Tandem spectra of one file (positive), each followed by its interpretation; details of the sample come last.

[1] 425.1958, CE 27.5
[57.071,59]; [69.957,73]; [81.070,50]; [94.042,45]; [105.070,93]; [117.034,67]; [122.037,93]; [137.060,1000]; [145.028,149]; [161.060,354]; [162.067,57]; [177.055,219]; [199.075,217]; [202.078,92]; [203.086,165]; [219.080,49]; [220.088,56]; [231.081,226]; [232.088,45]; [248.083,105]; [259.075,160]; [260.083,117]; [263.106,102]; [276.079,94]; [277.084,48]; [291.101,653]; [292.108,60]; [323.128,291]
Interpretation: Likely formula C25H28O6 ([M+H]+, ion C25H29O6+). Class: 2-arylbenzofuran flavonoids.
Peak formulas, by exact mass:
  m/z 323.128 C20H19O4+
  m/z 291.101 C19H15O3+
  m/z 260.083 C18H12O2+•
  m/z 248.083 C17H12O2+•
  m/z 231.081 C17H11O+
  m/z 219.080 C16H11O+
  m/z 203.086 C16H11+
  m/z 199.075 C13H11O2+
  m/z 177.055 C10H9O3+
  m/z 161.060 C10H9O2+
  m/z 145.028 C9H5O2+
  m/z 137.060 C8H9O2+
  m/z 117.034 C8H5O+
  m/z 105.070 C8H9+
  m/z 81.070 C6H9+
  m/z 57.071 C4H9+
Structure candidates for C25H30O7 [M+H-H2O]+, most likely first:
  COc1cc(C2Oc3c(OC)cc(C=CCO)cc3C2COC(=O)CC(C)C)ccc1O (in silico), p=0.11
  other, p=0.89

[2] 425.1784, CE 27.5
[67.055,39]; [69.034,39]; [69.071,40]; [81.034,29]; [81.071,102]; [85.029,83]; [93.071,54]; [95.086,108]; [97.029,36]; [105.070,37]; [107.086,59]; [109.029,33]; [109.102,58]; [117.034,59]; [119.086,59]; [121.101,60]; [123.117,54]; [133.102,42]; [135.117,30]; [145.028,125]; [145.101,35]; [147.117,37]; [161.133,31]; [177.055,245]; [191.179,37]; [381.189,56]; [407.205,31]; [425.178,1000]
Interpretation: Formula candidates: C25H29O4S+, score 0.35; C19H30NaO9+, score 0.28. Precursor loses CO2 to 381.189. Low-mass fragments fit 161.133 C12H17+, 147.117 C11H15+, 145.101 C11H13+, 135.117 C10H15+, 133.102 C10H13+, 123.117 C9H15+, 121.101 C9H13+, 119.086 C9H11+, 109.102 C8H13+, 109.029 C6H5O2+, 107.086 C8H11+, 105.070 C8H9+, 97.029 C5H5O2+, 95.086 C7H11+, 93.071 C7H9+, 85.029 C4H5O2+, 81.071 C6H9+, 81.034 C5H5O+.

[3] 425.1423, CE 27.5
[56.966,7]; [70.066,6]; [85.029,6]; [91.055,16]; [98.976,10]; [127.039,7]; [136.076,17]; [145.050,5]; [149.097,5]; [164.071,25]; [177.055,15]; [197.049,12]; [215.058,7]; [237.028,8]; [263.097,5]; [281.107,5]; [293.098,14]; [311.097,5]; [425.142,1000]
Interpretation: Low-mass fragments fit 149.097 C10H13O+, 136.076 C8H10NO+, 127.039 C6H7O3+, 91.055 C7H7+.

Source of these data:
Organism listed for the study: Solidago canadensis
Acquired on: Q Exactive
Dataset: Reference metabolome of Solidago canadensis, several tissues, redundant spectra removed
